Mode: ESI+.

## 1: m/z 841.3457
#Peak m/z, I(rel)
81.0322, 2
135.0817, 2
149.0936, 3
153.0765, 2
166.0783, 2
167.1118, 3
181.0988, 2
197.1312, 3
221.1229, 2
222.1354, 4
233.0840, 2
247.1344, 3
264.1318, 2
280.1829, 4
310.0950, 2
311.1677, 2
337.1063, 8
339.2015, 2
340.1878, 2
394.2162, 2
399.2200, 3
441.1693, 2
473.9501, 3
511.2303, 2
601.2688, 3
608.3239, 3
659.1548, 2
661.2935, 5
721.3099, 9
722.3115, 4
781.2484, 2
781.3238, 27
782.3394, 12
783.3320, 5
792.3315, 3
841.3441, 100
Best ion formula, uncertain: C38H58NaO19+. A better scan would help confirm this. Confidence 0.80. Elutes at 5.9 min.
Assigned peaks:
149.0936 C8H14NaO+
197.1312 C15H17+
311.1677 C13H27O8+
337.1063 C20H17O5+
339.2015 C15H31O8+
399.2200 C17H35O10+
441.1693 C28H25O5+
473.9501 C13H7NaO18+•
511.2303 C27H36NaO8+
781.3238 C36H54NaO17+
841.3441 C38H58NaO19+ precursor

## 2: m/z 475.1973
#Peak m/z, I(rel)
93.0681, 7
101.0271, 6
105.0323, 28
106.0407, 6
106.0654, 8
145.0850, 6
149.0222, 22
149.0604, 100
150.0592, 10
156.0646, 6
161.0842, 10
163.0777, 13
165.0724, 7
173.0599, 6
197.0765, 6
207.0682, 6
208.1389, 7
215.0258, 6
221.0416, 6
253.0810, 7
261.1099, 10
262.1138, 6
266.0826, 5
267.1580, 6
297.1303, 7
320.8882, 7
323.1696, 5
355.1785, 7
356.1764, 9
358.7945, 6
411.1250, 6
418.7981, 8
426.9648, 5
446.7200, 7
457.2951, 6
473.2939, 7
Best ion formula, uncertain: C26H27N4O5+. Elutes at 6.0 min.

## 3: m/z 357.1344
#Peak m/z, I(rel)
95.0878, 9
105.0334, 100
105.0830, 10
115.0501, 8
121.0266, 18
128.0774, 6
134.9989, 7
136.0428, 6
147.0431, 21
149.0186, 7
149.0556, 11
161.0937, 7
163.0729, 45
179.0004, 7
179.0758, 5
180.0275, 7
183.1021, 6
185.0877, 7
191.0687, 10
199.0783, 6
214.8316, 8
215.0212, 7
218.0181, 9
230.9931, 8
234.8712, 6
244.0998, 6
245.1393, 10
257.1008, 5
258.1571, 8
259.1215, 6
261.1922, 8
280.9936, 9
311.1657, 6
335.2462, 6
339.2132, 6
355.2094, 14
The ion is C20H21O6+. A better scan would help confirm this. Confidence 0.90. Elutes at 6.0 min.
Assigned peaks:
105.0334 C7H5O+
147.0431 C9H7O2+
257.1008 C12H17O6+

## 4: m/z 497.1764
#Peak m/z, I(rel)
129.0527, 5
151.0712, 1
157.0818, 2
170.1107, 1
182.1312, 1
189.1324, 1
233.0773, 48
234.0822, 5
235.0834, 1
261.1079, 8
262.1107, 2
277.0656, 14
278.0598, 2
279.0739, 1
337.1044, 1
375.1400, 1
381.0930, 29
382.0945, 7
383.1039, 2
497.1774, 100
Likely formula C25H30O9 ([M+Na]+, ion C25H30NaO9+). Class: Benzene and substituted derivatives. Confidence 0.89. Elutes at 6.0 min.
Assigned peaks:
129.0527 C4H10NaO3+
233.0773 C11H14NaO4+
261.1079 C13H18NaO4+
381.0930 C19H18NaO7+
497.1774 C25H30NaO9+ precursor

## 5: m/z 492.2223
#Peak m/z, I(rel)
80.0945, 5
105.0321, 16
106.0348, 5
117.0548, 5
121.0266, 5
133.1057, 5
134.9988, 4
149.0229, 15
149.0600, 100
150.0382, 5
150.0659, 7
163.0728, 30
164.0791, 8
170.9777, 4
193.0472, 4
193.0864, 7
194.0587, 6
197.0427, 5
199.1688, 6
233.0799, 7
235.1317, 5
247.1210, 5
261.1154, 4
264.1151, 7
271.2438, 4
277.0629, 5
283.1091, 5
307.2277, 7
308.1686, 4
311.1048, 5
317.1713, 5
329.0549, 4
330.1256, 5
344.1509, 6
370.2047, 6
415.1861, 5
Likely formula C25H30O9 ([M+NH4]+, ion C25H34NO9+). A better scan would help confirm this. Confidence 0.86. Elutes at 6.0 min.
Assigned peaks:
117.0548 C5H9O3+
149.0229 C8H5O3+
149.0600 C9H9O2+
194.0587 C13H8NO+
199.1688 C12H23O2+
233.0799 C13H13O4+
235.1317 C14H19O3+
308.1686 C13H26NO7+

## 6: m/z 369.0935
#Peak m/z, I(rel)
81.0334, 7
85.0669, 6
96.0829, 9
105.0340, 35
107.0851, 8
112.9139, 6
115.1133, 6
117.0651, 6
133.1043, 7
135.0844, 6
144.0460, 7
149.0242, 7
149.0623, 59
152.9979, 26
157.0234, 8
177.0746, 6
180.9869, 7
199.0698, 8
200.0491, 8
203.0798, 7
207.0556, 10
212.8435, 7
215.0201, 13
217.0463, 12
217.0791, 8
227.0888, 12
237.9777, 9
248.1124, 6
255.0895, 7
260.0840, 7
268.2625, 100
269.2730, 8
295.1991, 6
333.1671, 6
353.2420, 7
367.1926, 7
Best ion formula, uncertain: C18H18NaO7+. A better scan would help confirm this. Some main peaks are unassigned, so the spectrum may be mixed. Elutes at 6.1 min.

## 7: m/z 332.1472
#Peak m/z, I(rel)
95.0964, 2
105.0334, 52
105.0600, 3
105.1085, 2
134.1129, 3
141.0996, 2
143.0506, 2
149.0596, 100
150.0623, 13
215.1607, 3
[M+NH4]+ of C18H18O5, probably Diethylene glycol dibenzoate, O=C(OCCOCCOC(=O)c1ccccc1)c1ccccc1. Class: Benzene and substituted derivatives. A better scan would help confirm this. Confidence 0.87. Elutes at 6.1 min.
Assigned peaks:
105.0334 C7H5O+ benzoyl
149.0596 C9H9O2+
Candidates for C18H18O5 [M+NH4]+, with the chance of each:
Diethylene glycol dibenzoate, O=C(OCCOCCOC(=O)c1ccccc1)c1ccccc1 (0.87)
other (0.13)

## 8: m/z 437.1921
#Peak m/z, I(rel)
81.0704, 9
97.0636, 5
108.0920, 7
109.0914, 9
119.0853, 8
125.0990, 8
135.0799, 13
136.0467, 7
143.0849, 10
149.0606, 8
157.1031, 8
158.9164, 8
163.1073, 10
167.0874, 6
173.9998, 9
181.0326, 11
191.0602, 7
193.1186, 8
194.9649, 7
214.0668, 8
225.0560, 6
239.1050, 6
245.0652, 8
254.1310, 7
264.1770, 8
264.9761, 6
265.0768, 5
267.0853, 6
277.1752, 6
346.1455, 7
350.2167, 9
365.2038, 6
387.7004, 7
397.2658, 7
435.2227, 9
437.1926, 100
Best ion formula, uncertain: C24H30NaO6+. A better scan would help confirm this. Elutes at 6.1 min.

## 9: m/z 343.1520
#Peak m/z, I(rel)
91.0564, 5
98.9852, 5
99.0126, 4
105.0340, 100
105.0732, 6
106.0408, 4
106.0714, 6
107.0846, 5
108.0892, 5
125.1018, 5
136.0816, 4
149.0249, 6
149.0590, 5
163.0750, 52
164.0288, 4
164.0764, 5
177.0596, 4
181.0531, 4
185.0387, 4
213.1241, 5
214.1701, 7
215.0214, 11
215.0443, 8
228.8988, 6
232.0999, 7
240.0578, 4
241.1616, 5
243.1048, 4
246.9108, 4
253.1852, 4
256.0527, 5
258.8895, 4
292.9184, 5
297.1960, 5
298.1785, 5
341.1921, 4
[M+H]+ of C20H22O5; probably Di(propylene glycol) dibenzoate, CC(COCC(C)OC(=O)c1ccccc1)OC(=O)c1ccccc1 or a near isomer. Class: Benzene and substituted derivatives. Confidence 0.74. Elutes at 6.1 min.
Assigned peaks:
105.0340 C7H5O+
107.0846 C8H11+
149.0590 C9H9O2+
163.0750 C10H11O2+
Candidates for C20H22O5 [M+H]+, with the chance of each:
Di(propylene glycol) dibenzoate, CC(COCC(C)OC(=O)c1ccccc1)OC(=O)c1ccccc1 (0.43)
3-(2-benzoyloxypropoxy)propyl benzoate, CC(COCCCOC(=O)c1ccccc1)OC(=O)c1ccccc1 (0.11)
2-(2-benzoyloxypropoxy)propyl benzoate, CC(COC(=O)c1ccccc1)OCC(C)OC(=O)c1ccccc1 (0.10)
other (0.36)

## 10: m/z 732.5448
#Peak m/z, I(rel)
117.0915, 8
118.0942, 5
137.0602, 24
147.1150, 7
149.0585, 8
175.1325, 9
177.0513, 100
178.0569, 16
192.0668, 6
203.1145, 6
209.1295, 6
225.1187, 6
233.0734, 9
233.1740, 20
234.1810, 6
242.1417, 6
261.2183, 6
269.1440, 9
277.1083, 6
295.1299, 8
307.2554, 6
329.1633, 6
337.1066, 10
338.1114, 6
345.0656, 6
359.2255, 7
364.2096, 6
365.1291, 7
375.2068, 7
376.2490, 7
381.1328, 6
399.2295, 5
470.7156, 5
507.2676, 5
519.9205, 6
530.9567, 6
Best ion formula, uncertain: C36H78NO13+. A better scan would help confirm this. Some main peaks are unassigned, so the spectrum may be mixed. Elutes at 6.1 min.

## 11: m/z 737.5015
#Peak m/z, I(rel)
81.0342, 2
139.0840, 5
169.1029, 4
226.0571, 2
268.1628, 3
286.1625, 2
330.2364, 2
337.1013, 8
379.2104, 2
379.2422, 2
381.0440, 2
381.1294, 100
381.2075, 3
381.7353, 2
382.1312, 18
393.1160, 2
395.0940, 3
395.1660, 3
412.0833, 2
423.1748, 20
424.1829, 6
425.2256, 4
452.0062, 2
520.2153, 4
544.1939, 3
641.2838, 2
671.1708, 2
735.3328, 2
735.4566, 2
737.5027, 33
Best ion formula, uncertain: C36H74NaO13+. Another ion of the same compound would help confirm this. Elutes at 6.2 min.

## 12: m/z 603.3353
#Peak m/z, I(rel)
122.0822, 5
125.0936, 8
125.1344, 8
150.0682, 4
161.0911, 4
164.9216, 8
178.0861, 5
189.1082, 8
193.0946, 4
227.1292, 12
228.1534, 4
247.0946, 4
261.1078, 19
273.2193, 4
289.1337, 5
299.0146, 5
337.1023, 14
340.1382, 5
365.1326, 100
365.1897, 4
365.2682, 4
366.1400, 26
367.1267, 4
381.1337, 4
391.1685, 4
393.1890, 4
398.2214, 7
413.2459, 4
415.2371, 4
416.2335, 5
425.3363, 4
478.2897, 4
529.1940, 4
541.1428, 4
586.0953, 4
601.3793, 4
The ion is C30H51O12+. A better scan would help confirm this. Some main peaks are unassigned, so the spectrum may be mixed. Elutes at 6.2 min.

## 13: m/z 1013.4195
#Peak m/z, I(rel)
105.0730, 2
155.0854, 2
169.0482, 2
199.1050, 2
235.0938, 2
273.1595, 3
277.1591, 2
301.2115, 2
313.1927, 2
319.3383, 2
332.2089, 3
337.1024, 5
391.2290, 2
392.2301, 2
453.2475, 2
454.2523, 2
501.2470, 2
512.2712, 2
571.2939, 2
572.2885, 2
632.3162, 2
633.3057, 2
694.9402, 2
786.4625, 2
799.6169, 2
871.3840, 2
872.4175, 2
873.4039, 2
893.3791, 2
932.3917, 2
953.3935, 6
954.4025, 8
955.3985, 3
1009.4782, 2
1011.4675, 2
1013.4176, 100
Best ion formula, uncertain: C46H70NaO23+. A better scan would help confirm this. Confidence 0.69. Elutes at 6.2 min.
Assigned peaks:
155.0854 C12H11+
169.0482 C8H9O4+
235.0938 C11H16NaO4+
277.1591 C20H21O+
301.2115 C18H30NaO2+
332.2089 C22H29NaO+•
337.1024 C18H18NaO5+
391.2290 C17H36NaO8+
392.2301 C24H33NaO3+•
453.2475 C24H37O8+
633.3057 C28H50NaO14+
872.4175 C44H65NaO16+•
873.4039 C40H66NaO19+
953.3935 C44H66NaO21+
1013.4176 C46H70NaO23+ precursor

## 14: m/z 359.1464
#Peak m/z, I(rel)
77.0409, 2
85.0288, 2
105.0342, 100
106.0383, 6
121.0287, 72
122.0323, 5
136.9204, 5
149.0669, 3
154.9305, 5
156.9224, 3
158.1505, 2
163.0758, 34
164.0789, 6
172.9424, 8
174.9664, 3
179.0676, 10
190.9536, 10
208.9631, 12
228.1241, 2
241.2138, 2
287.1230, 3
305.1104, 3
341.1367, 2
The ion is C20H23O6+. A better scan would help confirm this. Elutes at 6.2 min.

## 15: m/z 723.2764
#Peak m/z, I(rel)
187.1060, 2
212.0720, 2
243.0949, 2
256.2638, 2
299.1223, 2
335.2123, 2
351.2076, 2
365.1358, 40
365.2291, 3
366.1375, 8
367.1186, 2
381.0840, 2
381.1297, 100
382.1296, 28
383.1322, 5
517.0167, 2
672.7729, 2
Best ion formula, uncertain: C40H44NaO11+. A better scan would help confirm this. Confidence 0.79. Elutes at 6.2 min.
Assigned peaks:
381.1297 C20H22NaO6+

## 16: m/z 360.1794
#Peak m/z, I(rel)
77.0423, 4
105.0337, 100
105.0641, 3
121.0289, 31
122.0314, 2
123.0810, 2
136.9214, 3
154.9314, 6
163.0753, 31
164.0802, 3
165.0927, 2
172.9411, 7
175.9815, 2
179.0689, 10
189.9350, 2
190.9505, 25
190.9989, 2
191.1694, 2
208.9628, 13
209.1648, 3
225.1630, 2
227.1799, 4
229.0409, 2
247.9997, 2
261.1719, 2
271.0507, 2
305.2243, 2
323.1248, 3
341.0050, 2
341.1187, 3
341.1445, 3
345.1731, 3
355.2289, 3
[M+NH4]+ of C20H22O5; a weak lead is Di(propylene glycol) dibenzoate, CC(COCC(C)OC(=O)c1ccccc1)OC(=O)c1ccccc1 or something close to it. Confidence 0.56. Elutes at 6.3 min.
Assigned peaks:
105.0337 C7H5O+
121.0289 C7H5O2+
163.0753 C10H11O2+
179.0689 C10H11O3+
Candidates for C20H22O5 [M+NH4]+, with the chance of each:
Di(propylene glycol) dibenzoate, CC(COCC(C)OC(=O)c1ccccc1)OC(=O)c1ccccc1 (0.18)
2-(2-benzoyloxypropoxy)propyl benzoate, CC(COC(=O)c1ccccc1)OCC(C)OC(=O)c1ccccc1 (0.16)
3-(3-benzoyloxypropoxy)propyl benzoate, O=C(OCCCOCCCOC(=O)c1ccccc1)c1ccccc1 (0.04)
other (0.62)

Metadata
Organism or sample type: Homo sapiens
Instrument: maXis
Study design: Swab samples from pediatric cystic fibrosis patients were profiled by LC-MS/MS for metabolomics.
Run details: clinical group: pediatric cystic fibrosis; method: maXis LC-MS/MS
Study: Pediatric CF samples
